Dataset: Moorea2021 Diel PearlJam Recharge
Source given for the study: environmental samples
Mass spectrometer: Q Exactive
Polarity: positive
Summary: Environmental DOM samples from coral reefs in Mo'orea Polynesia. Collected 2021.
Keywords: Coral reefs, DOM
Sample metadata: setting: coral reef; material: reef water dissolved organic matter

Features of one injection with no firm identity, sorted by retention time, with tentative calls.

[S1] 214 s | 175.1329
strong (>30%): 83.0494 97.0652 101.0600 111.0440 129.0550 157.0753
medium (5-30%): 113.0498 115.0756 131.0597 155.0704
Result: C9H19O3+; most likely C9H18O3 as [M+H]+. No structure assigned.

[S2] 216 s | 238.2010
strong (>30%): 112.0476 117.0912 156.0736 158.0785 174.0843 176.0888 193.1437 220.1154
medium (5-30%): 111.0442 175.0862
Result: Ion formula probably C11H28NO4+. A better scan would help confirm this.

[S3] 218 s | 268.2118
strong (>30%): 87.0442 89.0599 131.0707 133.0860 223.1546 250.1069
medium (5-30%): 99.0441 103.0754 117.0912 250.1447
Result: C12H30NO5+; most likely C12H26O5 as [M+NH4]+. No structure assigned. Estimated probability 0.83.
Assigned peaks: 87.0442 = C4H7O2+; 89.0599 = C4H9O2+; 99.0441 = C5H7O2+; 103.0754 = C5H11O2+; 117.0912 = C6H13O2+; 131.0707 = C6H11O3+; 133.0860 = C6H13O3+; 223.1546 = C10H23O5+ (loss of C2H7N)

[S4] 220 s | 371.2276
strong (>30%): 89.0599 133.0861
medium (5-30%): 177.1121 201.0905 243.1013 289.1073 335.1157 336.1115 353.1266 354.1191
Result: Tentatively Octaethylene glycol, OCCOCCOCCOCCOCCOCCOCCOCCO (C16H34O9, [M+H]+). Estimated probability 0.63.
Assigned peaks: 89.0599 = C4H9O2+; 133.0861 = C6H13O3+; 177.1121 = C8H17O4+; 201.0905 = C13H13O2+
Chance of each structure for C16H34O9 [M+H]+: 63% Octaethylene glycol, OCCOCCOCCOCCOCCOCCOCCOCCO; 37% none of these

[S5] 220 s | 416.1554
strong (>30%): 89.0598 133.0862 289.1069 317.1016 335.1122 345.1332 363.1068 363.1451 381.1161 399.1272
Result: C18H26NO10+; most likely C18H22O10 as [M+NH4]+. No structure assigned. Estimated probability 0.96.
Assigned peaks: 89.0598 = C4H9O2+; 133.0862 = C6H13O3+; 289.1069 = C16H17O5+; 317.1016 = C17H17O6+ (loss of CH9NO4); 335.1122 = C17H19O7+ (loss of CH7NO3); 363.1068 = C18H19O8+ (loss of 2 H2O + NH3)

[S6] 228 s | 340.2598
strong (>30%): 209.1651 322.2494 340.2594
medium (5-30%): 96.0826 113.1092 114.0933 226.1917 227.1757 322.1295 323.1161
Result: Likely O=C1CCCCCNC(=O)CCCCCNC(=O)CCCCCN1 (C18H33N3O3, [M+H]+). A better scan would help confirm this. Estimated probability 0.71.
Assigned peaks: 209.1651 = C12H21N2O+; 226.1917 = C12H24N3O+; 227.1757 = C12H23N2O2+; 322.2494 = C18H32N3O2+ (loss of H2O); 340.2594 = precursor
Chance of each structure for C18H33N3O3 [M+H]+: 71% O=C1CCCCCNC(=O)CCCCCNC(=O)CCCCCN1; 29% none of these

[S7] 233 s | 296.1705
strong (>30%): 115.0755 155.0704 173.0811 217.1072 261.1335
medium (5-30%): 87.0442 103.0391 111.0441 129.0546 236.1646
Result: The ion is C12H26NO7+. Estimated probability 1.00.
Assigned peaks: 87.0442 = C4H7O2+; 103.0391 = C4H7O3+; 111.0441 = C6H7O2+; 115.0755 = C6H11O2+; 129.0546 = C6H9O3+; 155.0704 = C8H11O3+; 217.1072 = C10H17O5+ (loss of C2H9NO2); 261.1335 = C12H21O6+ (loss of H2O + NH3)

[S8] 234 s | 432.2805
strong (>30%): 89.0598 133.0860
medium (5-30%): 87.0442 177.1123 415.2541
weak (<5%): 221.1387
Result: Likely Nonaethylene glycol, OCCOCCOCCOCCOCCOCCOCCOCCOCCO (C18H38O10, [M+NH4]+). Likely class: Organooxygen compounds. Estimated probability 0.88.
Assigned peaks: 87.0442 = C4H7O2+; 89.0598 = C4H9O2+ (piece *CCOCCO); 133.0860 = C6H13O3+ (piece *CCOCCOCCO); 177.1123 = C8H17O4+ (piece *CCOCCOCCOCCO); 415.2541 = C18H39O10+ (loss of NH3)
Chance of each structure for C18H38O10 [M+NH4]+: 88% Nonaethylene glycol, OCCOCCOCCOCCOCCOCCOCCOCCOCCO; 12% none of these
